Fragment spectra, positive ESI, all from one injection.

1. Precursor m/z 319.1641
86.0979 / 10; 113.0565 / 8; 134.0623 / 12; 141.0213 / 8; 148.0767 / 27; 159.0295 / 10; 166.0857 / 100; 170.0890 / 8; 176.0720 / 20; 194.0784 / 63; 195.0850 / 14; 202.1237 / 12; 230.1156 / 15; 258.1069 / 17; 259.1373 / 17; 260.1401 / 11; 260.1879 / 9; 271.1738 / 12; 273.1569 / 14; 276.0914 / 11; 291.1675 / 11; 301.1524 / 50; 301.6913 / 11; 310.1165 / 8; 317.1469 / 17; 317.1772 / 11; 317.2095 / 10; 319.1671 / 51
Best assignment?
Precursor loses H2O to 301.1524, CO to 291.1675, CH2O2 to 273.1569. Elutes at 3.8 min.

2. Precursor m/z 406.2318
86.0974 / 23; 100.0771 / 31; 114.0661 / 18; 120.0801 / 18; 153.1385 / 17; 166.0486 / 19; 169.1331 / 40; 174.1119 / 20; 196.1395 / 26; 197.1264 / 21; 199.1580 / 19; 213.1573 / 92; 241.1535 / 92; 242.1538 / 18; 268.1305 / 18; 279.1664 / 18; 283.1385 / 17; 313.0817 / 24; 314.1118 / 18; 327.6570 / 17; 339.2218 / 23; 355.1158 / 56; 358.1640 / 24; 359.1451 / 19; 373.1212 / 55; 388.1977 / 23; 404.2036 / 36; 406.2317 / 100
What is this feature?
Ion formula probably C21H32N3O5+. Elutes at 3.8 min.
Peaks: 86.0974: C5H12N+; 114.0661: C4H8N3O+; 120.0801: C8H10N+; 153.1385: C9H17N2+; 166.0486: C8H8NO3+; 169.1331: C9H17N2O+; 174.1119: C8H16NO3+; 197.1264: C10H17N2O2+; 213.1573: C11H21N2O2+; 241.1535: C12H21N2O3+; 242.1538: C16H20NO+; 279.1664: C15H23N2O3+; 406.2317: precursor

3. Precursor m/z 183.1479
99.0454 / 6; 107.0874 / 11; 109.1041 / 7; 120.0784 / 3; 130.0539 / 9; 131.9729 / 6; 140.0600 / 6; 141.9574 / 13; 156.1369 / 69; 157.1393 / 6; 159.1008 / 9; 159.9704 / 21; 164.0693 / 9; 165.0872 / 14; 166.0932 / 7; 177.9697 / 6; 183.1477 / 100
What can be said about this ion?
Ion formula C10H19N2O+; adduct and structure open. This scan alone may not settle the call. Elutes at 3.6 min.

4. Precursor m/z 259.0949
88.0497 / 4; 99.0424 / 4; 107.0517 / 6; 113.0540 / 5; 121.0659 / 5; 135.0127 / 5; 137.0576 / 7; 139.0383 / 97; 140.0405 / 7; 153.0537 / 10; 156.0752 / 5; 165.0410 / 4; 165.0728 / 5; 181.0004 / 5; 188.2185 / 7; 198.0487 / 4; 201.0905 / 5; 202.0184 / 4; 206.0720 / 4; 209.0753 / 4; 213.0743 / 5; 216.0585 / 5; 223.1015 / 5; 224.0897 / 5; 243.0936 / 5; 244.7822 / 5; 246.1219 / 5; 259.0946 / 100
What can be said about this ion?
Ion formula probably C15H15O4+. Elutes at 3.7 min.
Peaks: 99.0424: C5H7O2+; 137.0576: C8H9O2+; 139.0383: C7H7O3+; 153.0537: C8H9O3+; 201.0905: C13H13O2+ loss of C2H2O2; 259.0946: precursor
Chance of each structure for C15H14O4 [M+H]+: O=C1CCC2=C(C1)OCC(c1ccc(O)cc1)C2=O: 14%; not listed: 86%

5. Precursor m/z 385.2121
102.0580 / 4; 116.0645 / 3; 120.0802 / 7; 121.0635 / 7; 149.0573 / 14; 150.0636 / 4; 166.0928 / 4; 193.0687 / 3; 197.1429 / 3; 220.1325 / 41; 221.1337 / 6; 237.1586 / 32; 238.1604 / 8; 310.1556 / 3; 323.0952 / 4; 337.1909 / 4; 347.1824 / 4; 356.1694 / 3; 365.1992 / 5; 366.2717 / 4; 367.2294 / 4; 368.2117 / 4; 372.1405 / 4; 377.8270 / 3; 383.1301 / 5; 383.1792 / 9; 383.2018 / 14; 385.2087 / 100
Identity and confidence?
Ion formula probably C22H29N2O4+. Elutes at 3.7 min.
Peaks: 120.0802: C8H10N+; 121.0635: C8H9O+; 149.0573: C9H9O2+; 220.1325: C13H18NO2+; 237.1586: C13H21N2O2+; 337.1909: C21H25N2O2+ loss of CH4O2; 385.2087: precursor

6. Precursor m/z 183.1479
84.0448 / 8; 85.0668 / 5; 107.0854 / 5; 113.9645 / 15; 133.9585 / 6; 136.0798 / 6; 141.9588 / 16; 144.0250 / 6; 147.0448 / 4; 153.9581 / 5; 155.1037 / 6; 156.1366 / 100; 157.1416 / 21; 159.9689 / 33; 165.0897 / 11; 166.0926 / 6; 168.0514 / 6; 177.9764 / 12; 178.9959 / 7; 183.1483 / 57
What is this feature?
Ion formula C10H19N2O+; adduct and structure open. This scan alone may not settle the call. Elutes at 3.6 min.

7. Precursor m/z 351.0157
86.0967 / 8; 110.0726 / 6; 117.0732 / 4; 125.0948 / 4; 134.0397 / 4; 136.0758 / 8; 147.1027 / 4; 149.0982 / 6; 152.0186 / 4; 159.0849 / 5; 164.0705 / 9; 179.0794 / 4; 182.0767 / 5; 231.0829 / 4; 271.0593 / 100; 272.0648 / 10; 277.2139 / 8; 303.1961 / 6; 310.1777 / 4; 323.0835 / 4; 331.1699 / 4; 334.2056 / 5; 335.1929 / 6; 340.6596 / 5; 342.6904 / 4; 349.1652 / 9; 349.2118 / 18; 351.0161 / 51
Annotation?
Ion formula probably C15H11O8S+. This scan alone may not settle the call. Elutes at 3.7 min.
Peaks: 271.0593: C15H11O5+ loss of SO3; 351.0161: precursor

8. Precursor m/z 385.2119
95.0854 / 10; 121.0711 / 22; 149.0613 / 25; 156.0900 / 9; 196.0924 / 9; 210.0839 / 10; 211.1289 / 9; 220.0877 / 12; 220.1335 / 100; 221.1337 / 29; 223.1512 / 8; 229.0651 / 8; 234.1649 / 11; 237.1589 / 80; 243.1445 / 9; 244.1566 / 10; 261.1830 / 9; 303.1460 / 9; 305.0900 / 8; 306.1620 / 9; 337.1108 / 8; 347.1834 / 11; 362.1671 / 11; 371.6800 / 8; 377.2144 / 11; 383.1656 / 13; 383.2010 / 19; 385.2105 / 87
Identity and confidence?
Ion formula probably C22H29N2O4+. This scan alone may not settle the call. Elutes at 3.8 min.
Peaks: 95.0854: C7H11+; 220.1335: C13H18NO2+; 237.1589: C13H21N2O2+; 261.1830: C17H25O2+; 303.1460: C20H19N2O+ loss of C2H10O3; 385.2105: precursor

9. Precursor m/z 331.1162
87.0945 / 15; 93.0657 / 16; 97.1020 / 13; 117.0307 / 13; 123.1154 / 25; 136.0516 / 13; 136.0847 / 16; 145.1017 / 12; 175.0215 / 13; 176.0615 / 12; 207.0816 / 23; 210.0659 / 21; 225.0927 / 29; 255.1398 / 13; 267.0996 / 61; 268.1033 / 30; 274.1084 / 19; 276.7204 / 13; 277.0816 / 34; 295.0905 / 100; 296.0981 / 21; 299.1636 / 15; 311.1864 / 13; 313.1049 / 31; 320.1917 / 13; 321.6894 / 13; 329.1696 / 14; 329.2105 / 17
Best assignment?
Precursor loses H2O to 313.1049, CH2O2 + H2O to 267.0996. Fragments with one fitting formula: 97.1020 C7H13+. Elutes at 3.6 min.

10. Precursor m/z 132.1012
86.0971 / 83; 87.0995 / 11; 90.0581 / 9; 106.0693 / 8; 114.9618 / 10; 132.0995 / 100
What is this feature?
Precursor loses CH2O2 to 86.0971. Fragments with one fitting formula: 86.0971 C5H12N+. Often a marker: 86.0971 (leucine or isoleucine immonium); isomers are possible. Formula candidates: C6H14NO2+ (score 0.17, explains 43%). Elutes at 3.7 min.

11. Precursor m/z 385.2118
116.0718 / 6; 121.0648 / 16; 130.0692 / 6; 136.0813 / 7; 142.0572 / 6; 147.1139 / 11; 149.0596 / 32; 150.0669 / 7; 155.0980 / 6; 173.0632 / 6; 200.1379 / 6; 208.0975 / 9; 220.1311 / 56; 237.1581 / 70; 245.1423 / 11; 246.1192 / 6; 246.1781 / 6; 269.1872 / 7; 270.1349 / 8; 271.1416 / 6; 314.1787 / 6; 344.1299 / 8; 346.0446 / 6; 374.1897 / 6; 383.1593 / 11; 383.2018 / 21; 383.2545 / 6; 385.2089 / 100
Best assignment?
Ion formula probably C22H29N2O4+. Elutes at 3.7 min.
Peaks: 121.0648: C8H9O+; 149.0596: C9H9O2+; 208.0975: C11H14NO3+; 220.1311: C13H18NO2+; 237.1581: C13H21N2O2+; 271.1416: C16H19N2O2+; 385.2089: precursor

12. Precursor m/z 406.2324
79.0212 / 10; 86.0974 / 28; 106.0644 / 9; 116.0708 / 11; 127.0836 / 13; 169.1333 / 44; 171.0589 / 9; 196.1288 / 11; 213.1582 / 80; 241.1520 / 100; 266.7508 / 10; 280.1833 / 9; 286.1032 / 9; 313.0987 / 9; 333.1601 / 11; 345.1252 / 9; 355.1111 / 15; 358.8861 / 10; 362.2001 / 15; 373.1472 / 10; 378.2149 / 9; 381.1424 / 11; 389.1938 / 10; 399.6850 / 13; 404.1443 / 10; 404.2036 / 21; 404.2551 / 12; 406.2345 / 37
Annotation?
Ion formula probably C21H32N3O5+. Elutes at 3.8 min.
Peaks: 86.0974: C5H12N+; 106.0644: C7H8N+; 116.0708: C5H10NO2+; 169.1333: C9H17N2O+; 196.1288: C6H18N3O4+; 213.1582: C11H21N2O2+; 241.1520: C12H21N2O3+; 280.1833: C11H26N3O5+; 406.2345: precursor

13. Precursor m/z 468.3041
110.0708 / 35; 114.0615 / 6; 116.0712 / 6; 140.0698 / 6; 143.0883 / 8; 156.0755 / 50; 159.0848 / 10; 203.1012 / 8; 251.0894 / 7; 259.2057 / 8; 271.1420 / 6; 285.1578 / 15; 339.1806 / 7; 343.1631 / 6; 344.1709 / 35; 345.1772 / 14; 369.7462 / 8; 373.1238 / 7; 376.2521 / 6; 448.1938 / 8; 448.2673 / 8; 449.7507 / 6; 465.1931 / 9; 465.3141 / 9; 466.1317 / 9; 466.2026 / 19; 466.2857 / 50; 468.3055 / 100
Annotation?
Ion formula probably C24H42N3O6+. This scan alone may not settle the call. Elutes at 3.9 min.

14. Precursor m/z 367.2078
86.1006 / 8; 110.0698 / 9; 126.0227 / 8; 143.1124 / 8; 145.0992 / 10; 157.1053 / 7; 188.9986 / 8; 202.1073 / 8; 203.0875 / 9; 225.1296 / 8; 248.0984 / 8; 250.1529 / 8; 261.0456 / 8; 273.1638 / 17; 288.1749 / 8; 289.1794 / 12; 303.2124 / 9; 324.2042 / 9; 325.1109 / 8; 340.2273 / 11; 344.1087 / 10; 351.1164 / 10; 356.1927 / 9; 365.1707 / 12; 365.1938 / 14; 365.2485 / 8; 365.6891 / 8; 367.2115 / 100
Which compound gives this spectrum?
Ion formula probably C20H31O6+. This scan alone may not settle the call. Elutes at 3.8 min.

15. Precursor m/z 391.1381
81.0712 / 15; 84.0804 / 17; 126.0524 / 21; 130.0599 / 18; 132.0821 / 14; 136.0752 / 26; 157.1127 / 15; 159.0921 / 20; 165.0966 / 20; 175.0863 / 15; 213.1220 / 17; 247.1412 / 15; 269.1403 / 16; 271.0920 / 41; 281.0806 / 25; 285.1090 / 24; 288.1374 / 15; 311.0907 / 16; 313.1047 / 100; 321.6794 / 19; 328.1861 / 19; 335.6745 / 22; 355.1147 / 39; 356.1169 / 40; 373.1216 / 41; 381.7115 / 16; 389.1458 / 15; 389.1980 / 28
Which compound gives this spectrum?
Precursor loses 2 H2O to 355.1147. Fragments with one fitting formula: 84.0804 C5H10N+. Often a marker: 84.0804 (lysine or pipecolate immonium); isomers are possible. Elutes at 3.9 min.

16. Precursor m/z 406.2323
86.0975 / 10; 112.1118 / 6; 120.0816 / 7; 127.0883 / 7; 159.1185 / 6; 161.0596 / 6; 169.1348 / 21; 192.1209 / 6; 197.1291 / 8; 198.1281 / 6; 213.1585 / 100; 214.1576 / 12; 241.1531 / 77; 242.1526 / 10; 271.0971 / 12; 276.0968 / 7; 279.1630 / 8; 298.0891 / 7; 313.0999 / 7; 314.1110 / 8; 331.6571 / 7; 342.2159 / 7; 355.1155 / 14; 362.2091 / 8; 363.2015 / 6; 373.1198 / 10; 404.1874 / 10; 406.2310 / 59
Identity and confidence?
Ion formula probably C21H32N3O5+. Elutes at 3.8 min.
Peaks: 86.0975: C5H12N+; 112.1118: C7H14N+; 120.0816: C8H10N+; 161.0596: C10H9O2+; 192.1209: C8H18NO4+; 197.1291: C10H17N2O2+; 198.1281: C14H16N+; 213.1585: C11H21N2O2+; 214.1576: C15H20N+; 241.1531: C12H21N2O3+; 242.1526: C16H20NO+; 276.0968: C13H14N3O4+; 342.2159: C20H28N3O2+ loss of CH2O2 + H2O; 362.2091: C19H28N3O4+ loss of C2H4O; 406.2310: precursor

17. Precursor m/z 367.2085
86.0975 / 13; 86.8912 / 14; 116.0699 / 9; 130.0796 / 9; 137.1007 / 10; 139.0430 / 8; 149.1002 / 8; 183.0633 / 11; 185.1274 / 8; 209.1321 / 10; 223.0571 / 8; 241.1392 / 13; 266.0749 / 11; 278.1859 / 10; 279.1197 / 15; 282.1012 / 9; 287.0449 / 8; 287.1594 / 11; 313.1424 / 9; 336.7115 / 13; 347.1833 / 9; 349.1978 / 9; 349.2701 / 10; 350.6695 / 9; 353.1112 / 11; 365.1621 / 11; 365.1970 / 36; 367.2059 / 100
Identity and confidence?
Precursor loses H2O to 349.1978. Fragments with one fitting formula: 116.0699 C5H10NO2+, 86.0975 C5H12N+. Often a marker: 86.0975 (leucine or isoleucine immonium); isomers are possible. Elutes at 3.9 min.

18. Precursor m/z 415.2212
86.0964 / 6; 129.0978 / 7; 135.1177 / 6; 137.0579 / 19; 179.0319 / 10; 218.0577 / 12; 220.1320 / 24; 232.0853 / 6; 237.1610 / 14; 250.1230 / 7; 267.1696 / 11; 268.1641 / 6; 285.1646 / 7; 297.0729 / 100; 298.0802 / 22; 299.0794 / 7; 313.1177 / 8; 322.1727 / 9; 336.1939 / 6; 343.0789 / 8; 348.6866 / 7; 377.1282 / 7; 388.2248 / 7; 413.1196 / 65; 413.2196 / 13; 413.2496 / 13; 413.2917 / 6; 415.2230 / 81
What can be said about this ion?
Ion formula C23H31N2O5+; adduct and structure open. This scan alone may not settle the call. Elutes at 3.7 min.

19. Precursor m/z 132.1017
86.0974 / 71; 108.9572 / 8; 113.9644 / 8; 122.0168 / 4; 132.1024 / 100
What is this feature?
Tentatively Leucine, CC(C)CC(N)C(=O)O or a related isomer (C6H13NO2, [M+H]+). Likely class: Carboxylic acids and derivatives. Elutes at 3.7 min.
Peaks: 86.0974: C5H12N+ loss of CH2O2; 132.1024: precursor
Chance of each structure for C6H13NO2 [M+H]+: Leucine, CC(C)CC(N)C(=O)O: 60%; Isoleucine, CCC(C)C(N)C(=O)O: 6%; not listed: 34%

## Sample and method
Organism or sample type: Mus musculus
MS platform: maXis
Preparation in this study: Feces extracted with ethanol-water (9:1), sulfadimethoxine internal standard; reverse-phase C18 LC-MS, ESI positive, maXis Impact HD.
Run details: material: feces; health: no IgA; method: reverse phase C18, ESI positive, maXis Impact HD; antibiotics: none; strain: C57Bl/6; extract: ethanol-water (9:1); genotype: Iga knockout; treatment: normal chow diet; time: 2 months
Data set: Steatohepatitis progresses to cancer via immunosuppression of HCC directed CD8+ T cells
